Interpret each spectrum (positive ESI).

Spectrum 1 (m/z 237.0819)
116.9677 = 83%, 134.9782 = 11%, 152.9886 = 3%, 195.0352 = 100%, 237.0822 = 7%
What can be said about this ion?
Probably not a sample metabolite as such: calcium adduct ion, CaC8H21O3S+. Confidence 0.93. tR 1634 s.

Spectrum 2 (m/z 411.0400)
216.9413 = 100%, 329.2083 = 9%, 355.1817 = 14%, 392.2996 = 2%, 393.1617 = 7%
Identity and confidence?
Reads as inorganic or metal-containing ion. A better scan would help confirm this. Confidence 0.78. tR 1639 s.

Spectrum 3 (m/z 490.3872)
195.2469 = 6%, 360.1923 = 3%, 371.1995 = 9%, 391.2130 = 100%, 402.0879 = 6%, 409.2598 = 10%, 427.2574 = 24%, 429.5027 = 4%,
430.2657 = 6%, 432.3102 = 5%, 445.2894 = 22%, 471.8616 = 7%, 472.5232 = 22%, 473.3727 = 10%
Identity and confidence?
Tentative composition C30H52NO4+. Some main peaks are unassigned, so the spectrum may be mixed. tR 1655 s.

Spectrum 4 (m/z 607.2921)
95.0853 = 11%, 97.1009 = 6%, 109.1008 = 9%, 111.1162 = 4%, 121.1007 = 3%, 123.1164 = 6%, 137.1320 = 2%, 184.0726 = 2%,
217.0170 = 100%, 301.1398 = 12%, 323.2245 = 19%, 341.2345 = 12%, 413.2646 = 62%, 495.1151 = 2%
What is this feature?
By mass alone: 123.1164 C9H15+, 109.1008 C8H13+, 97.1009 C7H13+, 95.0853 C7H11+. Ranked ion formulas (unconfirmed): C32H49O7P2+, score 0.09. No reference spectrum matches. tR 1668 s.

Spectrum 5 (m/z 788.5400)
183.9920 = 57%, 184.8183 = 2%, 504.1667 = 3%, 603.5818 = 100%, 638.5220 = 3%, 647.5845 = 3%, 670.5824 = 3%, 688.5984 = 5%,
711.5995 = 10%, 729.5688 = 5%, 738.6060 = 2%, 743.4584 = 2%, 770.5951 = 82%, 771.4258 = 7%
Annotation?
C42H79NO10P+; most likely C42H78NO10P as [M+H]+. No structure assigned. A better scan would help confirm this. Confidence 0.87. tR 1661 s.
Fragment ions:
  183.9920 C7H5O4P+•

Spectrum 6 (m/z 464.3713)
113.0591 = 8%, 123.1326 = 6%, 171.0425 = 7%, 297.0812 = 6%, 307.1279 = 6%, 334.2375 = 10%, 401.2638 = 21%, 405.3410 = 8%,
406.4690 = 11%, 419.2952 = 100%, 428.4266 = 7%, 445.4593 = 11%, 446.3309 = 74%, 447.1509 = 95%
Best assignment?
Tentative composition C28H50NO4+. Some main peaks are unassigned, so the spectrum may be mixed. tR 1653 s.

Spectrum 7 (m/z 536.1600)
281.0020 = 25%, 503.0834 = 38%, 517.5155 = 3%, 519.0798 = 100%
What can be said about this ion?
Reads as siloxane background ion. A better scan would help confirm this. Confidence 0.93. tR 1648 s.

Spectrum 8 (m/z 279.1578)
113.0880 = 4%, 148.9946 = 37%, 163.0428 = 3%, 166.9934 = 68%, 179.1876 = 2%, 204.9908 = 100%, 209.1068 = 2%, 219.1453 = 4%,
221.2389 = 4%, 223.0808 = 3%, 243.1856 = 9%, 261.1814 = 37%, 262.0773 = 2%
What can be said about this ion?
Composition C16H23O4+; not identified further. A better scan would help confirm this. Some main peaks are unassigned, so the spectrum may be mixed. tR 1660 s.

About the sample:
Species: Mus musculus
Acquired on: LTQ Orbitrap Velos
Preparation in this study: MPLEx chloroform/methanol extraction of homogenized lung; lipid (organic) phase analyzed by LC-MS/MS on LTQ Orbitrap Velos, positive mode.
Time: 1 days
Method: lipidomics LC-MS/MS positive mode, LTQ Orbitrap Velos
Material: lung
Title: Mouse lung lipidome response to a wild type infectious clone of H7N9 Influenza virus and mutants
Tags: omics, lipidomics, H7N9
